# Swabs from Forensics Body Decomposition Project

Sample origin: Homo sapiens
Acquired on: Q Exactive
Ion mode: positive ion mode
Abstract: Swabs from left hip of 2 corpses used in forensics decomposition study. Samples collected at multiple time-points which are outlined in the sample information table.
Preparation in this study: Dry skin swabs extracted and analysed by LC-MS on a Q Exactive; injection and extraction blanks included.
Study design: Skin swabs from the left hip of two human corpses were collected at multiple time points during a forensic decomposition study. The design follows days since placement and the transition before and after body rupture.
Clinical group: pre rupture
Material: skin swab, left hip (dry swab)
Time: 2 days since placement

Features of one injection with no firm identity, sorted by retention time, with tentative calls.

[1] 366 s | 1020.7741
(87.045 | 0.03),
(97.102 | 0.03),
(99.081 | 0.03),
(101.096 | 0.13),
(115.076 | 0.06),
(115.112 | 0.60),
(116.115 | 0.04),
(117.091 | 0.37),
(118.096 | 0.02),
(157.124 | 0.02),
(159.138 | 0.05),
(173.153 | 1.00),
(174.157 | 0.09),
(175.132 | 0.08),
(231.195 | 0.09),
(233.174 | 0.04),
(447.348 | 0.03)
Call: Tentative composition C52H110NO17+.
Ranked candidates for C52H106O17 [M+NH4]+: CCCCOCC(C)OCC(C)OCC(C)OCC(C)OCC(C)OCC(C)OCC(C)OCC(C)OCC(C)OCC(C)OCC(C)OCC(C)OCC(C)OCC(C)OCC(C)OCC(C)O 0.48; something else 0.52
Peaks: 233.174 C12H25O4+; 231.195 C13H27O3+; 175.132 C9H19O3+; 173.153 C10H21O2+; 159.138 C9H19O2+; 117.091 C6H13O2+; 115.112 C7H15O+; 115.076 C6H11O2+; 101.096 C6H13O+

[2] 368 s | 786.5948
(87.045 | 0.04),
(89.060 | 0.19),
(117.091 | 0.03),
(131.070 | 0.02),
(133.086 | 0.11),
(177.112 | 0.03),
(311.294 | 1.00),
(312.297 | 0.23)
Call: [M+NH4]+ of C40H80O13; a weak lead is CCCCCCCCCCCCCCCCCC(=O)OCCOCCOCCOCCOCCOCCOCCOCCOCCOCCOCCO or something close to it. Likely class: Fatty Acyls.
Ranked candidates for C40H80O13 [M+NH4]+: CCCCCCCCCCCCCCCCCC(=O)OCCOCCOCCOCCOCCOCCOCCOCCOCCOCCOCCO 0.68; something else 0.32
Peaks: 311.294 C20H39O2+; 89.060 C4H9O2+; 87.045 C4H7O2+

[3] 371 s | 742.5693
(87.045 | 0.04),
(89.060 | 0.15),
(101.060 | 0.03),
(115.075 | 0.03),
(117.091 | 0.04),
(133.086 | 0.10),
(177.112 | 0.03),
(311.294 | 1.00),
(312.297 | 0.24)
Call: [M+NH4]+ of C38H76O12; a weak lead is CCCCCCCCCCCCCCCCCC(=O)OCCOCCOCCOCCOCCOCCOCCOCCOCCOCCO or something close to it. Likely class: Fatty Acyls.
Ranked candidates for C38H76O12 [M+NH4]+: CCCCCCCCCCCCCCCCCC(=O)OCCOCCOCCOCCOCCOCCOCCOCCOCCOCCO 0.69; something else 0.31
Peaks: 311.294 C20H39O2+; 89.060 C4H9O2+; 87.045 C4H7O2+

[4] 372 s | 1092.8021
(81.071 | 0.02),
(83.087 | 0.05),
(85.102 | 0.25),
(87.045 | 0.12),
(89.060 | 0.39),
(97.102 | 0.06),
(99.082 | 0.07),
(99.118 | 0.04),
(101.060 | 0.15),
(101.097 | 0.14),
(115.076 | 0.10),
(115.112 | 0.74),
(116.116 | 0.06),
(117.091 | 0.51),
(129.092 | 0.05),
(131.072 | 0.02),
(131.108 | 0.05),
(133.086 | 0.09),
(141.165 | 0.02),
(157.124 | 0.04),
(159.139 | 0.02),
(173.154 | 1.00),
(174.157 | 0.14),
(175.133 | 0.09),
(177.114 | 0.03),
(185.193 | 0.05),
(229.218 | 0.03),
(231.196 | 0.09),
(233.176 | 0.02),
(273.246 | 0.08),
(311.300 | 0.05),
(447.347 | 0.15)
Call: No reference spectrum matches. No formula scored well. Fragments with one fitting formula: 129.092 C7H13O2+, 99.082 C6H11O+, 97.102 C7H13+, 89.060 C4H9O2+, 87.045 C4H7O2+, 85.102 C6H13+, 83.087 C6H11+.

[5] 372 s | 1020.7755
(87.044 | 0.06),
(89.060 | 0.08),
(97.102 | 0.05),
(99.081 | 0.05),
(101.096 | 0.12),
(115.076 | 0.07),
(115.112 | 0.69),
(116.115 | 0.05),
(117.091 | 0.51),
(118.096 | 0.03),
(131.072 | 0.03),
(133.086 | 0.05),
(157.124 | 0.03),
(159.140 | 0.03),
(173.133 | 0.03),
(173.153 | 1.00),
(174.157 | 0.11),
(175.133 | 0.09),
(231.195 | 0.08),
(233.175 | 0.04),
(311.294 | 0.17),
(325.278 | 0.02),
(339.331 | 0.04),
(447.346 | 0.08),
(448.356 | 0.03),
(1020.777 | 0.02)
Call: Tentative composition C52H110NO17+.
Ranked candidates for C52H106O17 [M+NH4]+: CCCCOCC(C)OCC(C)OCC(C)OCC(C)OCC(C)OCC(C)OCC(C)OCC(C)OCC(C)OCC(C)OCC(C)OCC(C)OCC(C)OCC(C)OCC(C)OCC(C)O 0.48; something else 0.52
Peaks: 1020.777 C52H110NO17+ precursor; 447.346 C28H47O4+; 311.294 C20H39O2+; 231.195 C13H27O3+; 175.133 C9H19O3+; 173.153 C10H21O2+; 117.091 C6H13O2+; 115.112 C7H15O+; 115.076 C6H11O2+; 101.096 C6H13O+; 99.081 C6H11O+; 97.102 C7H13+; 89.060 C4H9O2+; 87.044 C4H7O2+

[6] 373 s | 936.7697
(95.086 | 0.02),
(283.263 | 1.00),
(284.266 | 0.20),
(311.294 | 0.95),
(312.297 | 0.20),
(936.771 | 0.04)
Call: Likely CCCCCCCCCCCCCCCCCC(=O)OCCOCCOCCOCCOCCOCCOCCOCCOCCOC(=O)CCCCCCCCCCCCCCC or a close isomer (C52H102O12, [M+NH4]+). Likely class: Glycerolipids.
Ranked candidates for C52H102O12 [M+NH4]+: CCCCCCCCCCCCCCCCCC(=O)OCCOCCOCCOCCOCCOCCOCCOCCOCCOC(=O)CCCCCCCCCCCCCCC 0.75; something else 0.25
Peaks: 936.771 C52H106NO12+ precursor; 311.294 C20H39O2+; 283.263 C18H35O2+

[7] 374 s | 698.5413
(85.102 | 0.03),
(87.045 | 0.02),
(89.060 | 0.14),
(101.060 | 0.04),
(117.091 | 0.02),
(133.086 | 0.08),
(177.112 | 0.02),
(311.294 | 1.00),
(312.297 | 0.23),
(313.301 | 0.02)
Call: Likely CCCCCCCCCCCCCCCCCC(=O)OCCOCCOCCOCCOCCOCCOCCOCCOCCO or a close isomer (C36H72O11, [M+NH4]+). Likely class: Fatty Acyls.
Ranked candidates for C36H72O11 [M+NH4]+: CCCCCCCCCCCCCCCCCC(=O)OCCOCCOCCOCCOCCOCCOCCOCCOCCO 0.74; something else 0.26
Peaks: 311.294 C20H39O2+; 101.060 C5H9O2+; 89.060 C4H9O2+

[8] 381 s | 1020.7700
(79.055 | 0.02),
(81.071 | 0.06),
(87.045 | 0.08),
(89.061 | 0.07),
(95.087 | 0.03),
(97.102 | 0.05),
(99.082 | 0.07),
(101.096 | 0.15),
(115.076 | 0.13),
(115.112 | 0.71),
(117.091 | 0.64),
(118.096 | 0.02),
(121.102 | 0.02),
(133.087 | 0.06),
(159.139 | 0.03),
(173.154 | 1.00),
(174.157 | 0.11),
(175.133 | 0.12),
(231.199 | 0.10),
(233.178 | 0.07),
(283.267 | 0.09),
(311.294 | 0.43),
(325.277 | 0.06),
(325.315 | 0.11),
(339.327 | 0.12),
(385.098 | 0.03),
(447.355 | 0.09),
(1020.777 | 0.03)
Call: Tentative composition C52H110NO17+.
Ranked candidates for C52H106O17 [M+NH4]+: CCCCOCC(C)OCC(C)OCC(C)OCC(C)OCC(C)OCC(C)OCC(C)OCC(C)OCC(C)OCC(C)OCC(C)OCC(C)OCC(C)OCC(C)OCC(C)OCC(C)O 0.48; something else 0.52
Peaks: 1020.777 C52H110NO17+ precursor; 339.327 C22H43O2+; 311.294 C20H39O2+; 175.133 C9H19O3+; 173.154 C10H21O2+; 117.091 C6H13O2+; 115.112 C7H15O+; 115.076 C6H11O2+; 101.096 C6H13O+; 99.082 C6H11O+; 97.102 C7H13+; 81.071 C6H9+
